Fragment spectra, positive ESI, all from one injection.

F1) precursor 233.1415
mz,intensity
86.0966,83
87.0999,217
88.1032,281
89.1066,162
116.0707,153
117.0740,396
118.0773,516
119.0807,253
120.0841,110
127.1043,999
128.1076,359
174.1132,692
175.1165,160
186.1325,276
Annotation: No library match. Formula: undetermined. By mass alone: 86.0966 C5H12N+. Observed at 2.5 min.

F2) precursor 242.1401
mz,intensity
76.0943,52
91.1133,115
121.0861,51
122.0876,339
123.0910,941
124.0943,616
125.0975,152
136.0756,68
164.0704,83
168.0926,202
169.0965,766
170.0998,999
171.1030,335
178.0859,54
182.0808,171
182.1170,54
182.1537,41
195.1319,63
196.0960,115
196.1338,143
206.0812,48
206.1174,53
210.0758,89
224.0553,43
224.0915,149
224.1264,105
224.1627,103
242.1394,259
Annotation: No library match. Formula: undetermined. Precursor loses CH2O2 to 196.1338. By mass alone: 136.0756 C8H10NO+, 121.0861 C5H13O3+. Observed at 2.6 min.

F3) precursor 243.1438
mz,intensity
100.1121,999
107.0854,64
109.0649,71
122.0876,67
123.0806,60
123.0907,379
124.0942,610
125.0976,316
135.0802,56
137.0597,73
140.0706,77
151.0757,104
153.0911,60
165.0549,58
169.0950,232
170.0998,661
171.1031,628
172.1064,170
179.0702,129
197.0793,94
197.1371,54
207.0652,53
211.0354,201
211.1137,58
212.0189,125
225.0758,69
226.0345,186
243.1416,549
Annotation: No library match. Formula: undetermined. By mass alone: 140.0706 C7H10NO2+, 100.1121 C6H14N+. Observed at 2.6 min.

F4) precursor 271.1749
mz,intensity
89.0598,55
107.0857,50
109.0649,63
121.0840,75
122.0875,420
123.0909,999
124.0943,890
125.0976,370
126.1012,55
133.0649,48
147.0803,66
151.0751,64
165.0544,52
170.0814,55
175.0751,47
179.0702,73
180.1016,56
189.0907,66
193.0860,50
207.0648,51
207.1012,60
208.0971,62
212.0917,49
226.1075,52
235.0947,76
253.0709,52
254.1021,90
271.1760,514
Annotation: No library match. Formula: undetermined. By mass alone: 170.0814 C8H12NO3+. Observed at 3.1 min.

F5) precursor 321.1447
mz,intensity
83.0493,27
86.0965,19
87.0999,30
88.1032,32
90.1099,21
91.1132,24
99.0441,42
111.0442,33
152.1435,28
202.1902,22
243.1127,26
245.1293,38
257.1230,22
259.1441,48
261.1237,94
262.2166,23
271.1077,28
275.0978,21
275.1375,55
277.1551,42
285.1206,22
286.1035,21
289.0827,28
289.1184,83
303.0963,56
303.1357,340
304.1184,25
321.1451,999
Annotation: Composition C16H21N2O5+; not identified further. Observed at 3.1 min.

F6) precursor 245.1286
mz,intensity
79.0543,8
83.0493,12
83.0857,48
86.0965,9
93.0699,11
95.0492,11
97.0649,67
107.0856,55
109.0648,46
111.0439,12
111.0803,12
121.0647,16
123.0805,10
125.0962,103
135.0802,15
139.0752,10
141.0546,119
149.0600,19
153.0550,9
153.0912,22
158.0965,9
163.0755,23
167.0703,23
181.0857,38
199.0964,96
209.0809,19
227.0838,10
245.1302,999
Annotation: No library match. Formula: undetermined. By mass alone: 158.0965 C11H12N+, 153.0912 C9H13O2+, 135.0802 C9H11O+, 125.0962 C8H13O+, 121.0647 C8H9O+, 111.0803 C7H11O+, 111.0439 C6H7O2+, 109.0648 C7H9O+, 107.0856 C8H11+, 97.0649 C6H9O+, 95.0492 C6H7O+, 93.0699 C7H9+, 86.0965 C5H12N+, 83.0857 C6H11+, 83.0493 C5H7O+, 79.0543 C6H7+. Observed at 3.3 min.

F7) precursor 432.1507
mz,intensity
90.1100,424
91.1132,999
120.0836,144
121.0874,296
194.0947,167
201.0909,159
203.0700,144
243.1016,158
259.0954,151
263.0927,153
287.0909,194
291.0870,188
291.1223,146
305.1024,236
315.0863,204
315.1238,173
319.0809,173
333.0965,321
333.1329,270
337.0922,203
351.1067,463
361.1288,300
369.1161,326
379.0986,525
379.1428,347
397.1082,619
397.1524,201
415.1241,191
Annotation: Tentative composition C18H26NO11+. This ion alone may not settle the call. Observed at 3.3 min.

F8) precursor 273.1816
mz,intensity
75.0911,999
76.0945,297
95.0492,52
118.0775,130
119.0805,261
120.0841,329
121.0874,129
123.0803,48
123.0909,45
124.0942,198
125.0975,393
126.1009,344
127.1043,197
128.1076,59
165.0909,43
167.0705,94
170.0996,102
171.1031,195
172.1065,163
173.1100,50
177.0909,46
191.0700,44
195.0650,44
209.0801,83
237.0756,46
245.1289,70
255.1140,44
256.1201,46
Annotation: Composition C13H25N2O4+; not identified further. A better scan would help confirm this. Observed at 3.4 min.

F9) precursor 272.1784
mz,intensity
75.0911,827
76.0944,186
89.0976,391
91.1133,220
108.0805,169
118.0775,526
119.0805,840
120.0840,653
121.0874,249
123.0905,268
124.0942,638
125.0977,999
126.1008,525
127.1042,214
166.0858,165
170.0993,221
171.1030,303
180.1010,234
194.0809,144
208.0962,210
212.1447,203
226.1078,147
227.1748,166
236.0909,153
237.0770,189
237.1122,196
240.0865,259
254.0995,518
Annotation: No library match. Formula: undetermined. By mass alone: 108.0805 C7H10N+. Observed at 3.4 min.

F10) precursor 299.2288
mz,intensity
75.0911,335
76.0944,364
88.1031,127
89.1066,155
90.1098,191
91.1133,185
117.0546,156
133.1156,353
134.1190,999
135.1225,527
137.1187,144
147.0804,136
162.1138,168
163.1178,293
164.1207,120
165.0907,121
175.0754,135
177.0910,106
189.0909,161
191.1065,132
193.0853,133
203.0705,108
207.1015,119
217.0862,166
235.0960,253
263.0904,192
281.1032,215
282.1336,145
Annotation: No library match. Formula: undetermined. Observed at 3.5 min.

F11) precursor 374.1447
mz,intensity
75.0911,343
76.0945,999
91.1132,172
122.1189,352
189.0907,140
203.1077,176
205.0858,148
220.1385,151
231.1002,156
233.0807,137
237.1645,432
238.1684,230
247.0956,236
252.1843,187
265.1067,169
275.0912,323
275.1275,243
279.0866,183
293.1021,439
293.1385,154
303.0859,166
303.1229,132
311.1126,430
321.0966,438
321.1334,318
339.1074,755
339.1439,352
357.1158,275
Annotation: Composition C16H24NO9+; not identified further. A better scan would help confirm this. Observed at 3.5 min.

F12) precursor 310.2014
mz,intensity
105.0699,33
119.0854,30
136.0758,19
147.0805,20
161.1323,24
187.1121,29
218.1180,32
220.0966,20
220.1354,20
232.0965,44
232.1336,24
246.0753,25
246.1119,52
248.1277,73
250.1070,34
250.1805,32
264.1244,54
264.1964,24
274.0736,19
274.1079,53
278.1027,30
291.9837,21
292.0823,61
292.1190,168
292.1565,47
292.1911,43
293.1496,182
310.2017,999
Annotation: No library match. Formula: undetermined. Precursor loses H2O to 292.1911, CH2O2 to 264.1964, C2H4O2 to 250.1805. By mass alone: 161.1323 C12H17+, 136.0758 C8H10NO+, 119.0854 C9H11+, 105.0699 C8H9+. Observed at 3.6 min.

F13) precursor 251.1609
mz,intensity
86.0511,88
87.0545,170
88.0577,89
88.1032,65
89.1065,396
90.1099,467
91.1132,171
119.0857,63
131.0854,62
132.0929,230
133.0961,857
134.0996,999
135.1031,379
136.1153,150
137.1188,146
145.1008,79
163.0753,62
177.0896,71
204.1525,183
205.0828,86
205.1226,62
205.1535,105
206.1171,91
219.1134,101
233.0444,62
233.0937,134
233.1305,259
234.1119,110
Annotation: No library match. Formula: undetermined. Observed at 3.8 min.

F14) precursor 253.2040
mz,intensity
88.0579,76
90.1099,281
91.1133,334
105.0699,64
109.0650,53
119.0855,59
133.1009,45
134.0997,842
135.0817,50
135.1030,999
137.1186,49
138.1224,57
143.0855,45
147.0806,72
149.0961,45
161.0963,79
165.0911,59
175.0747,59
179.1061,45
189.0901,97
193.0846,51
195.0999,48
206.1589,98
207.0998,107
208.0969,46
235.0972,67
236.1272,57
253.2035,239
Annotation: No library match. Formula: undetermined. Observed at 3.8 min.

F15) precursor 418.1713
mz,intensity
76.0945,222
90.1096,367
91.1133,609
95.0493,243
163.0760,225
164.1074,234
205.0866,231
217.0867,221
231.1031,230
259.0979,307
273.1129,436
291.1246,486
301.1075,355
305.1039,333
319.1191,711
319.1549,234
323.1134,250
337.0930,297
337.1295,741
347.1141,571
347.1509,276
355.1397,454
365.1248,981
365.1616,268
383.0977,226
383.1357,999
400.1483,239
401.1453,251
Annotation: Composition C18H28NO10+; not identified further. Observed at 3.9 min.

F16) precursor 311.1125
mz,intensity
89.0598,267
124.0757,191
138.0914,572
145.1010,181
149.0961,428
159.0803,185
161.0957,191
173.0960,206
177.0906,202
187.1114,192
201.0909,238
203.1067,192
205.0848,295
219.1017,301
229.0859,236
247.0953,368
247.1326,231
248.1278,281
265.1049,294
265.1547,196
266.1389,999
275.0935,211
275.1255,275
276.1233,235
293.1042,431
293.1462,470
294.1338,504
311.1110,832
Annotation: Composition C15H19O7+; not identified further. This ion alone may not settle the call. Observed at 4.0 min.

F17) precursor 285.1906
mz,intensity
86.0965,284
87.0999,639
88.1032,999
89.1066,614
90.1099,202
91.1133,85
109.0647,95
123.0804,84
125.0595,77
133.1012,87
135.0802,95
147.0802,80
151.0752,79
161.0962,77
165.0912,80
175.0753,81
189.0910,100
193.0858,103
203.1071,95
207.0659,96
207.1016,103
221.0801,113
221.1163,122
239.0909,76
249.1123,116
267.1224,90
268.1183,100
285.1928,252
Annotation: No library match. Formula: undetermined. By mass alone: 86.0965 C5H12N+. Possible markers: 86.0965 (leucine or isoleucine immonium). Observed at 4.1 min.

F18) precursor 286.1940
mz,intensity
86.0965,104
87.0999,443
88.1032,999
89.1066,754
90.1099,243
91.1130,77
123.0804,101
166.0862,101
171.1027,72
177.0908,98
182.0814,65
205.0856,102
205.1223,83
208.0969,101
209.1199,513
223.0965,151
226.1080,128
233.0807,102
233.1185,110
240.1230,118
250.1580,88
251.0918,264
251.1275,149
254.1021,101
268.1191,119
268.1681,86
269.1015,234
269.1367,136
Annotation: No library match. Formula: undetermined. By mass alone: 86.0965 C5H12N+. Observed at 4.1 min.

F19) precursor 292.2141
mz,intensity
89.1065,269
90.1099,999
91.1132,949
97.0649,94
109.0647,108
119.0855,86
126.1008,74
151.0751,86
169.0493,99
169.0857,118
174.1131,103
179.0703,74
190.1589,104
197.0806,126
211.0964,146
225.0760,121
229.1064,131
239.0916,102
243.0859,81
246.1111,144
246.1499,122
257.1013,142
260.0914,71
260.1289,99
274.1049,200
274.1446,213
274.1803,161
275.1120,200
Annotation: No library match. Formula: undetermined. By mass alone: 174.1131 C8H16NO3+. Observed at 4.1 min.

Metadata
Source given for the study: environmental samples
MS platform: Q Exactive
Run details: extract: PPL solid-phase extraction, methanol eluate; time: initial; setting: dark incubation experiment; material: seawater dissolved organic matter extract
Title: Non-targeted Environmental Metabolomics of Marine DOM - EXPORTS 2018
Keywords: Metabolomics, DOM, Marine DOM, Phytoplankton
